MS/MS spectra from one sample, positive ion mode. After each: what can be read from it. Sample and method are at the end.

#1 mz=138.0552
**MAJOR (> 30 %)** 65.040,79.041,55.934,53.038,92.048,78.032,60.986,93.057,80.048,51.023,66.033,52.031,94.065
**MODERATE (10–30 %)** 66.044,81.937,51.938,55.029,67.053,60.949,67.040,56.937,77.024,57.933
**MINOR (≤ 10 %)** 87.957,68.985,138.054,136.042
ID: The ion is C7H8NO2+. Eluted at 0.0 min.

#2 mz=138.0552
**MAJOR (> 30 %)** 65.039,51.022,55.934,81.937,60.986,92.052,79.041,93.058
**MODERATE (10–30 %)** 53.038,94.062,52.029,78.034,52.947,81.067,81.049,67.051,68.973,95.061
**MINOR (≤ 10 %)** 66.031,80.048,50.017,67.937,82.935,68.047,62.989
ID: The ion is C7H8NO2+. This scan alone may not settle the call. Eluted at 0.1 min.

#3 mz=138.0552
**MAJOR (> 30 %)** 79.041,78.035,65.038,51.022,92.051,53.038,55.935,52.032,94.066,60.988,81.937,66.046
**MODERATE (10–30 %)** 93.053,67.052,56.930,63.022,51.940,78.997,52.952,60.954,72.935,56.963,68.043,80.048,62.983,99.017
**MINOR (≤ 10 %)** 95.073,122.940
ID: The ion is C7H8NO2+. Likely class: Pyridines and derivatives. This scan alone may not settle the call. Eluted at 0.2 min.
Fragment ions: 51.022 = C4H3+; 53.038 = C4H5+; 63.022 = C5H3+; 65.038 = C5H5+; 80.048 = C5H6N+; 92.051 = C6H6N+; 94.066 = C6H8N+

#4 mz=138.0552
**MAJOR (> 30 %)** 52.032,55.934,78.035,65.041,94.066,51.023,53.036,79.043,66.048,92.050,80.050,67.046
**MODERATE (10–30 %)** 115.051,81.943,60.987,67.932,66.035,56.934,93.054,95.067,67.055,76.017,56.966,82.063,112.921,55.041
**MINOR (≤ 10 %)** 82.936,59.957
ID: The ion is C7H8NO2+. This scan alone may not settle the call. Some main peaks are unassigned, so the spectrum may be mixed. Eluted at 0.2 min.

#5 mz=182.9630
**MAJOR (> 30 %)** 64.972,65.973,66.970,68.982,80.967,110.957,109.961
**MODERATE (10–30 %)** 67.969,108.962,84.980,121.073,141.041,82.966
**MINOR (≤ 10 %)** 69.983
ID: Likely inorganic or metal-containing ion. Eluted at 0.3 min.

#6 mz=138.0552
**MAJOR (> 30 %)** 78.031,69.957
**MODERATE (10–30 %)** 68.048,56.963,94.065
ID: Tentative composition C7H8NO2+. Some main peaks are unassigned, so the spectrum may be mixed. Eluted at 0.3 min.

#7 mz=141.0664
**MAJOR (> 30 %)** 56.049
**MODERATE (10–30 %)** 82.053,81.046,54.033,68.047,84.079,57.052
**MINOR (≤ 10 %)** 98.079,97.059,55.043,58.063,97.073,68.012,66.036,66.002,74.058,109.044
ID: Ion C6H9N2O2+, likely [M+H]+ of C6H8N2O2; structure open. This scan alone may not settle the call. Eluted at 0.3 min.
Ranked candidates for C6H8N2O2 [M+H]+: 1,3-dimethyluracil, Cn1ccc(=O)n(C)c1=O, p=16%; other, p=84%
Fragment ions: 54.033 = C3H4N+; 56.049 = C3H6N+; 68.012 = C3H2NO+

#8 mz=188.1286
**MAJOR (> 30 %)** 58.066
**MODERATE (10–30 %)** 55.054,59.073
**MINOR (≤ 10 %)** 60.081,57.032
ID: Ion C9H18NO3+, likely [M+H]+ of C9H17NO3; structure open. Eluted at 0.3 min.
Fragment ions: 55.054 = C4H7+; 58.066 = C3H8N+; 60.081 = C3H10N+

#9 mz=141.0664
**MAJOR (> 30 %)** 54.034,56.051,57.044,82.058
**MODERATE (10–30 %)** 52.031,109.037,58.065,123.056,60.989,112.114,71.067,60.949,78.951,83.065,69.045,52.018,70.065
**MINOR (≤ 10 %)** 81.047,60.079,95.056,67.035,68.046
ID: Ion C6H9N2O2+, likely [M+H]+ of C6H8N2O2; structure open. Eluted at 0.3 min.
Ranked candidates for C6H8N2O2 [M+H]+: Cc1cnc(CO)[nH]c1=O (in silico), p=10%; 3-Methyl-thymine, Cc1cnc(O)n(C)c1=O, p=3%; other, p=87%
Fragment ions: 52.018 = C3H2N+; 54.034 = C3H4N+; 56.051 = C3H6N+; 57.044 = C2H5N2+; 58.065 = C3H8N+; 69.045 = C3H5N2+; 70.065 = C4H8N+; 123.056 = C6H7N2O+

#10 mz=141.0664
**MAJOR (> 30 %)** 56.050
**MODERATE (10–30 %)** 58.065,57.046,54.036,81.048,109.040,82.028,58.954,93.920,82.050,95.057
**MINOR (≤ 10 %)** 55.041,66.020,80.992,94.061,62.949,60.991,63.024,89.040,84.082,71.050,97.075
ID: Ion C6H9N2O2+, likely [M+H]+ of C6H8N2O2; structure open. Eluted at 0.3 min.
Ranked candidates for C6H8N2O2 [M+H]+: methyl 1-methyl-1H-pyrazole-5-carboxylate, COC(=O)c1ccnn1C, p=5%; O2-Methyl-thymine, COc1ncc(C)c(=O)[nH]1, p=4%; 1,3-dimethyluracil, Cn1ccc(=O)n(C)c1=O, p=3%; other, p=88%
Fragment ions: 56.050 = C3H6N+; 57.046 = C2H5N2+; 58.065 = C3H8N+; 63.024 = C5H3+; 82.028 = C4H4NO+; 109.040 = C5H5N2O+

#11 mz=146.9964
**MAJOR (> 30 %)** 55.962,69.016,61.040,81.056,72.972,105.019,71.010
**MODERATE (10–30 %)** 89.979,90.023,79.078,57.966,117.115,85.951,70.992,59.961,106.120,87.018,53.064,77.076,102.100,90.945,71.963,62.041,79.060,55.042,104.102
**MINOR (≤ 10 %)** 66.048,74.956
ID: Likely inorganic or metal-containing ion. This scan alone may not settle the call. Eluted at 0.4 min.

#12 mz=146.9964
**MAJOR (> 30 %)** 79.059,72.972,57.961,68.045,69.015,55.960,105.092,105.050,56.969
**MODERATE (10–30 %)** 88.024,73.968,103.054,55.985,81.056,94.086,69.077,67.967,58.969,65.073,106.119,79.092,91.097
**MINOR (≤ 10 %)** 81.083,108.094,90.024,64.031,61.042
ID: Likely inorganic or metal-containing ion. This scan alone may not settle the call. Eluted at 0.4 min.

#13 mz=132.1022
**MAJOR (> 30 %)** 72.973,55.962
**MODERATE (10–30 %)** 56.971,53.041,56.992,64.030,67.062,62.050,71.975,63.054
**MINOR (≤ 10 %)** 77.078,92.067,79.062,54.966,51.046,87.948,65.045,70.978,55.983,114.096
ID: Tentative composition C6H14NO2+. This scan alone may not settle the call. Some main peaks are unassigned, so the spectrum may be mixed. Eluted at 0.4 min.

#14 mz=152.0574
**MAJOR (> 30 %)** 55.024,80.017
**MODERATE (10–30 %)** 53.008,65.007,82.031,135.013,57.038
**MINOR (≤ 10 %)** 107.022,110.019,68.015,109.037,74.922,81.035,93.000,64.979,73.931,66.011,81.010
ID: Tentative composition C5H6N5O+. This scan alone may not settle the call. Some main peaks are unassigned, so the spectrum may be mixed. Eluted at 0.4 min.

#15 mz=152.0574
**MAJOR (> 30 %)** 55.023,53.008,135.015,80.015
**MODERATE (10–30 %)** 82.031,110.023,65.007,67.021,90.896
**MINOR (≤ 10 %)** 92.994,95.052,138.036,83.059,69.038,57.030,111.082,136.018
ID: Tentative composition C5H6N5O+. This scan alone may not settle the call. Some main peaks are unassigned, so the spectrum may be mixed. Eluted at 0.4 min.

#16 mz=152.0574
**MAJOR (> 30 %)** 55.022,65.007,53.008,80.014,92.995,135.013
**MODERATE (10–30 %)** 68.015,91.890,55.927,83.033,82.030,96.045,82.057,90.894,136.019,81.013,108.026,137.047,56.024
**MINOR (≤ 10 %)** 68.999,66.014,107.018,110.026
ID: Tentative composition C5H6N5O+. This scan alone may not settle the call. Some main peaks are unassigned, so the spectrum may be mixed. Eluted at 0.4 min.

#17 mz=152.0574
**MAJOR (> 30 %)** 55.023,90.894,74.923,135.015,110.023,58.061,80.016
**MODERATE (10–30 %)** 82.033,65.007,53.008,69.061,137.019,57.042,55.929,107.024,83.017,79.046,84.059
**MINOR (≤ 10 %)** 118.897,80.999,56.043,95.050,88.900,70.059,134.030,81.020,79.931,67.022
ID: Tentative composition C5H6N5O+. This scan alone may not settle the call. Some main peaks are unassigned, so the spectrum may be mixed. Eluted at 0.4 min.

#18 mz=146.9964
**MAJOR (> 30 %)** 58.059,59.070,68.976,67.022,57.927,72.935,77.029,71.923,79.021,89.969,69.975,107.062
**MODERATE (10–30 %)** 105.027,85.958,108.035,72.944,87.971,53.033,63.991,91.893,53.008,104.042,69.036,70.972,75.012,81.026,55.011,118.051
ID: Likely inorganic or metal-containing ion. This scan alone may not settle the call. Eluted at 0.4 min.

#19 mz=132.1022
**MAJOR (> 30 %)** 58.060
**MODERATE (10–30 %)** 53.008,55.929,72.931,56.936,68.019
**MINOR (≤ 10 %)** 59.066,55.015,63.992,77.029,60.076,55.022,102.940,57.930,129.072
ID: Tentative composition C6H14NO2+. This scan alone may not settle the call. Some main peaks are unassigned, so the spectrum may be mixed. Eluted at 0.4 min.

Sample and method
Study organism: Marine sponges, algae and tunicates
Study design: The study prioritised one sponge extract containing a new alkaloid family.
Method: UPLC-QTOF MS/MS, Agilent 6545
Extract: n-BuOH partition of EtOH extract
Material: marine sponge n-BuOH extract
Title: Marine Specimens Lab
